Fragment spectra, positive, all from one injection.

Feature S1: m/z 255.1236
77.043 22
79.055 8 C6H7+ loss of C7H12O5
91.054 9 C7H7+ loss of C6H12O5
103.052 5
105.072 8
107.049 23 C7H7O+ loss of C6H12O4
122.030 9
123.042 18
135.081 11 C9H11O+ loss of C4H8O4
147.048 8
163.072 13
167.070 100 C9H11O3+ loss of C4H8O2
195.099 12
245.039 5
Result: Ion formula probably C13H19O5+. The call may need more than this one scan. Confidence 0.62. Observed at 17.5 min.

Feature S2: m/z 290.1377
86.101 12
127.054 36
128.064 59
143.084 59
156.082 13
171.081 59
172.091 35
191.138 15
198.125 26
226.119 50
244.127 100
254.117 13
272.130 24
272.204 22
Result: Losses from the precursor: 2 H2O to 254.117. Fragments with one fitting formula: 127.054 C10H7+. Formula: undetermined. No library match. Observed at 17.5 min.

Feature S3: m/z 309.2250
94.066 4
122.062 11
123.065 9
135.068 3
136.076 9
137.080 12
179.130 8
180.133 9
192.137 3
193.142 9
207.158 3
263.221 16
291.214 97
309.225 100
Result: The ion is C18H30NO3+. What was isolated is the M+1 isotope of that ion. Observed at 17.5 min.

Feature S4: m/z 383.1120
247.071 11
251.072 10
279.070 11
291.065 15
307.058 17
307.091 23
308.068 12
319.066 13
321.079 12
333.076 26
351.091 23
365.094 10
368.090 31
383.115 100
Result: Losses from the precursor: C5H8O4 to 251.072. Formula: undetermined. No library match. Observed at 17.5 min.

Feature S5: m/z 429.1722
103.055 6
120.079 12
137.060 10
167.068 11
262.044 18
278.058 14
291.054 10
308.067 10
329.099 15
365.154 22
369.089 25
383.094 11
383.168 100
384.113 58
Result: Losses from the precursor: CH2O2 to 383.168. Fragments with one fitting formula: 103.055 C8H7+. Formula: undetermined. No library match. Observed at 17.5 min.

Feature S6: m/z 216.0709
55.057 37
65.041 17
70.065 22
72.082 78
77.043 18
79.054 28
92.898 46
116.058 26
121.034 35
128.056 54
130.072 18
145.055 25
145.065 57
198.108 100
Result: Losses from the precursor: C3H2O3 to 130.072. Fragments with one fitting formula: 79.054 C6H7+, 70.065 C4H8N+. Possible markers: 70.065 (proline immonium). Formula: undetermined. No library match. Observed at 17.6 min.

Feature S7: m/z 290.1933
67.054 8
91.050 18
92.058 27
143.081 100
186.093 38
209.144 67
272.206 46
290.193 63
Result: Fragments with one fitting formula: 67.054 C5H7+. Formula: undetermined. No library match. Observed at 17.6 min.

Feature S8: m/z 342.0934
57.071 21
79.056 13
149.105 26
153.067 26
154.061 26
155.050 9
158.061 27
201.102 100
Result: Fragments with one fitting formula: 154.061 C6H8N3O2+, 57.071 C4H9+. Formula: undetermined. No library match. Observed at 17.6 min.

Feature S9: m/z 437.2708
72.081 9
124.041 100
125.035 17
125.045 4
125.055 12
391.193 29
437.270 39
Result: Fragments with one fitting formula: 124.041 C6H6NO2+, 72.081 C4H10N+. Formula: undetermined. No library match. Observed at 17.6 min.

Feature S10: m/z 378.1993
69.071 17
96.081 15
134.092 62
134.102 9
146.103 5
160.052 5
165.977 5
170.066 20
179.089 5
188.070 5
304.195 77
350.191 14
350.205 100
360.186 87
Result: Losses from the precursor: CO to 350.205. Fragments with one fitting formula: 96.081 C6H10N+, 69.071 C5H9+. Formula: undetermined. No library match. Observed at 17.6 min.

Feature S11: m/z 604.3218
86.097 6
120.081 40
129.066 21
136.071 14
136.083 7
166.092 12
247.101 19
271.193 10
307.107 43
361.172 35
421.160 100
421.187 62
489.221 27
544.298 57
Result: Fragments with one fitting formula: 120.081 C8H10N+, 86.097 C5H12N+. Possible markers: 120.081 (phenylalanine immonium). Formula: undetermined. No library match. Observed at 17.6 min.

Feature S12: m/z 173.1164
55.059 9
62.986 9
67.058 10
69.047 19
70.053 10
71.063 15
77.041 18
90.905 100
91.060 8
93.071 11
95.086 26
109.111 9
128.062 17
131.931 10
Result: Ion formula probably C9H17O3+. The call may need more than this one scan. Some main peaks are unassigned, so the spectrum may be mixed. Observed at 17.6 min.

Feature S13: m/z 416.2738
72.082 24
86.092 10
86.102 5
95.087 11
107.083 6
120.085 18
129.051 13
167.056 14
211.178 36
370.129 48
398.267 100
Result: Tentatively CC1C(O)CCC2(C)C1CCC1C3CC=C(c4cncc(C(F)F)c4)C3(C)CCC12 (C26H35F2NO, [M+H]+). Observed at 17.6 min.

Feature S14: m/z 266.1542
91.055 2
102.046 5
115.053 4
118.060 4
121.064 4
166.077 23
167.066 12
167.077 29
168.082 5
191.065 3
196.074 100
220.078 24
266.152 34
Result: Tentative formulas, best first: C18H20NO+ 0.89. Top candidate: [M+H]+ of C18H19NO. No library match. Observed at 17.6 min.

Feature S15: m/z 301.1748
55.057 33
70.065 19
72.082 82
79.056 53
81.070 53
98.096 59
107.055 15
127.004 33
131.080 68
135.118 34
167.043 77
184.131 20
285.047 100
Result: Losses from the precursor: C8H13NO5 to 98.096. Fragments with one fitting formula: 131.080 C5H11N2O2+, 127.004 C5H3O4+, 98.096 C6H12N+, 81.070 C6H9+, 70.065 C4H8N+. Possible markers: 70.065 (proline immonium). Formula: undetermined. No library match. Observed at 17.6 min.

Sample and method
Source given for the study: vinegar
Acquired on: Agilent 5977B,  TripleTOF5600
Material: commercial vinegar
Project: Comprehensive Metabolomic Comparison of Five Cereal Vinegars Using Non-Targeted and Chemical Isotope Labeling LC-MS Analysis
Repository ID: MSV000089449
